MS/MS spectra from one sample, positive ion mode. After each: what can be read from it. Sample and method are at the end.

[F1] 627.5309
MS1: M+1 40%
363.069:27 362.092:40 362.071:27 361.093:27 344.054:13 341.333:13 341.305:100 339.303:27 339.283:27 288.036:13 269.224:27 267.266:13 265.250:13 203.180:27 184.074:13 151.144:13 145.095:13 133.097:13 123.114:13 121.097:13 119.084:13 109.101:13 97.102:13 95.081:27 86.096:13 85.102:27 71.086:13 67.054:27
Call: Fragments with one fitting formula: 97.102 C7H13+, 86.096 C5H12N+, 85.102 C6H13+, 71.086 C5H11+. Elutes at 3.1 min.

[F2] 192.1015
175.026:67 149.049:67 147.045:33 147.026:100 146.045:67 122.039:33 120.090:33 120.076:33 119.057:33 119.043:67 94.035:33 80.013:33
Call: Tentative composition C11H14NO2+. A better scan would help confirm this. Much of the strong signal is not assigned to this ion. Elutes at 3.1 min.

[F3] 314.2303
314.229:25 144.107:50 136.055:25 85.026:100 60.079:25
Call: Tentative composition C17H32NO4+. A better scan would help confirm this. Much of the strong signal is not assigned to this ion. The spectrum may be mixed. Elutes at 3.1 min.

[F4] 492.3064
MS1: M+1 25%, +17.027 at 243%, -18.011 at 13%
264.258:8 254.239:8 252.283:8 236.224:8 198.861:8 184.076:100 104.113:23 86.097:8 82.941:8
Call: Probably LPC 16:2, C24H46NO7P, as [M+H]+. (p = 0.72). Elutes at 3.1 min.
Annotated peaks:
  86.097 C5H12N+
  184.076 C12H10NO+

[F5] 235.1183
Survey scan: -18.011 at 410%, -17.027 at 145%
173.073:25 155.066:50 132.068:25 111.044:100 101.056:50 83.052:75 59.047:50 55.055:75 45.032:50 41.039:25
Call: Likely formula C10H18O6 ([M+H]+, ion C10H19O6+). Much of the strong signal is not assigned to this ion. Elutes at 3.1 min.

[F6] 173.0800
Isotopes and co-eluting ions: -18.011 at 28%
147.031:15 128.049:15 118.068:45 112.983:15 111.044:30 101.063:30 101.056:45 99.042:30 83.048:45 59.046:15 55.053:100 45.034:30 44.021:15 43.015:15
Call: Tentative composition C8H13O4+. Much of the strong signal is not assigned to this ion. Elutes at 3.1 min.

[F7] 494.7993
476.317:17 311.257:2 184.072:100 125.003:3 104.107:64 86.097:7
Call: Fragments with one fitting formula: 104.107 C5H14NO+, 86.097 C5H12N+. The spectrum may be mixed. Elutes at 3.1 min.

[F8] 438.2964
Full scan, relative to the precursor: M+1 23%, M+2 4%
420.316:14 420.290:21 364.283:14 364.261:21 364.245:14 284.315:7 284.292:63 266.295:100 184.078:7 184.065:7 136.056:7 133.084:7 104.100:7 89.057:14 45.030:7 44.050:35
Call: Probably LPE O-16:1, C21H44NO6P, as [M+H]+. (p = 0.81). Elutes at 3.0 min.
Annotated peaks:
  44.050 C2H6N+
  364.261 C18H39NO4P+ (C3H6O2 lost)
  420.290 C21H43NO5P+ (H2O lost)

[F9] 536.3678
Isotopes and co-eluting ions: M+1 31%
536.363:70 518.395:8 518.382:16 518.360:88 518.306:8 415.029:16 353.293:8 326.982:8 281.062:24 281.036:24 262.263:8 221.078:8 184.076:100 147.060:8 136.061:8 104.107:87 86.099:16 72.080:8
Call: Tentative formulas, best first: C29H50N3O6+ (69% of fragment height). The first would be C29H49N3O6 as [M+H]+. Under C29H50N3O6+: fragments: 518.360 C29H48N3O5+, 353.293 C24H37N2+, 221.078 C7H13N2O6+, 184.076 C12H10NO+, 136.061 C4H10NO4+, 104.107 C5H14NO+, 72.080 C4H10N+. Losses from the precursor: H2O to 518.360. Elutes at 3.1 min.

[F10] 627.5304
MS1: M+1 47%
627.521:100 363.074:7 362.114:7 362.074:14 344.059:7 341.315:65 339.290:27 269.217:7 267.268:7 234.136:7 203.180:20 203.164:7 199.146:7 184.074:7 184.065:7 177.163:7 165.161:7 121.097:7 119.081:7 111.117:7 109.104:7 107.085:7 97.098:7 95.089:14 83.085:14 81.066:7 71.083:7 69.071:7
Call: Fragments with one fitting formula: 111.117 C8H15+, 83.085 C6H11+, 69.071 C5H9+. Elutes at 3.1 min.

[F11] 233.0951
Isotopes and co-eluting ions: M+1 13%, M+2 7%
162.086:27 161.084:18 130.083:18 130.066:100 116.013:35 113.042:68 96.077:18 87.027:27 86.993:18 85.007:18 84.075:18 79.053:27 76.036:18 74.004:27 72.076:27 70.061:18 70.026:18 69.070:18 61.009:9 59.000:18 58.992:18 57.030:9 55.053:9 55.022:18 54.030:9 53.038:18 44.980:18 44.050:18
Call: Tentative composition C9H17N2O3S+. (p = 0.83). Elutes at 3.1 min.
Annotated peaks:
  44.050 C2H6N+
  44.980 CHS+
  53.038 C4H5+
  55.053 C4H7+
  61.009 C2H5S+
  69.070 C5H9+
  79.053 C6H7+
  87.027 C4H7S+
  113.042 C6H9S+
  130.066 C9H8N+

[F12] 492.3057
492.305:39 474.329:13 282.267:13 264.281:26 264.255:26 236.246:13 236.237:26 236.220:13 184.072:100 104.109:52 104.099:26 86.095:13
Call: Probably LPC 16:2, C24H46NO7P, as [M+H]+. (p = 0.72) The spectrum may be mixed. Elutes at 3.1 min.
Annotated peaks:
  86.095 C5H12N+
  184.072 C5H15NO4P+
  236.237 C16H30N+
  492.305 C24H47NO7P+ precursor

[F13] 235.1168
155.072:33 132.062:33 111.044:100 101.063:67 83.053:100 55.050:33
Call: The ion is C10H19O6+. A better scan would help confirm this. Much of the strong signal is not assigned to this ion. Elutes at 3.1 min.

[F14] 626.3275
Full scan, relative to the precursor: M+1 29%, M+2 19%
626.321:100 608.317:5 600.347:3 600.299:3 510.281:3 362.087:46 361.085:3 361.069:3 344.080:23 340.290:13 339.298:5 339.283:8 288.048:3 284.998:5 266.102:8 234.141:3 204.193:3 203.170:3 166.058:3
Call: Losses from the precursor: H2O to 608.317. Elutes at 3.1 min.

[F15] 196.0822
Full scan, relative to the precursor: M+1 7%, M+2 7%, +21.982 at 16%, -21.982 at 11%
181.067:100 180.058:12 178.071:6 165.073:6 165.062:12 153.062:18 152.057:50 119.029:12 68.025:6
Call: Tentative composition C7H10N5O2+. Much of the strong signal is not assigned to this ion. Elutes at 3.1 min.

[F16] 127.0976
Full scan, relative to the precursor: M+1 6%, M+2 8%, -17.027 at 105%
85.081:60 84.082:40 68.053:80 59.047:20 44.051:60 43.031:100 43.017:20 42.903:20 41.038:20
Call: The ion is C5H11N4+. A better scan would help confirm this. Much of the strong signal is not assigned to this ion. Elutes at 3.1 min.

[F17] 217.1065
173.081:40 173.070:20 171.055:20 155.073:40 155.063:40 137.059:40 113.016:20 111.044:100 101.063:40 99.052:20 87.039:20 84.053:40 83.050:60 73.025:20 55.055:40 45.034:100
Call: Tentative composition C10H17O5+. (p = 0.55). Elutes at 3.0 min.
Annotated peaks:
  45.034 C2H5O+
  55.055 C4H7+
  83.050 C5H7O+
  111.044 C6H7O2+
  137.059 C8H9O2+ (C2H8O3 lost)
  173.081 C8H13O4+ (C2H4O lost)
Ranked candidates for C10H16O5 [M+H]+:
  Lactone G (AA-DEG), O=C1CCCCC(=O)OCCOCCO1 (20%)
  none of these (80%)

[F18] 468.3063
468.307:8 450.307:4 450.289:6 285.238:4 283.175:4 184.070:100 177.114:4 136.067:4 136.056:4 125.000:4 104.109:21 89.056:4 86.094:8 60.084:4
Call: The ion is C22H47NO7P+. A better scan would help confirm this. Elutes at 3.1 min.

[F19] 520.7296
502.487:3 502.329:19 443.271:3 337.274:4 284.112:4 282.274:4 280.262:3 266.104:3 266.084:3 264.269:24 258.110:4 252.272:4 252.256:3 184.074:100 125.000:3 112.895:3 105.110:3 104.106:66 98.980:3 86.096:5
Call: Fragments with one fitting formula: 104.106 C5H14NO+, 86.096 C5H12N+. The spectrum may be mixed. Elutes at 3.1 min.

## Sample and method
Species: Homo sapiens
Instrument: ABI Sciex 6600 TripleTOF
Strain: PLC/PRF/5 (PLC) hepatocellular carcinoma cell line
Material: Cultured cells
Genotype: circLARP2 knockout
This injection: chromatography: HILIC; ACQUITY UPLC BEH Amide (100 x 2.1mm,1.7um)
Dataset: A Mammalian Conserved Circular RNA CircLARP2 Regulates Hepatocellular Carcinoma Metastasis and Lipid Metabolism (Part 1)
